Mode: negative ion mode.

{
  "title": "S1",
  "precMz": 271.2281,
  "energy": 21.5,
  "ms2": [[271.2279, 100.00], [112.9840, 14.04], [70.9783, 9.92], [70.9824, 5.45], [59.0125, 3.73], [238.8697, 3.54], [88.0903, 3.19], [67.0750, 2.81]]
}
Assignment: Ion formula probably C16H31O3-. This scan alone may not settle the call. It comes off at 1503 s.

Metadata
Species: Solanum lycopersicum
MS platform: Thermo Q Exactive Plus Orbitrap
Study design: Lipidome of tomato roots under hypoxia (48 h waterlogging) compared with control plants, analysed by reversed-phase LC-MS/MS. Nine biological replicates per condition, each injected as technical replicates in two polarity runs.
This injection: method: C30 reversed phase, negative mode; strain: Moneymaker; material: roots; treatment: hypoxia (48 h waterlogging); extract: isopropanol/chloroform/methanol lipid extraction
Project: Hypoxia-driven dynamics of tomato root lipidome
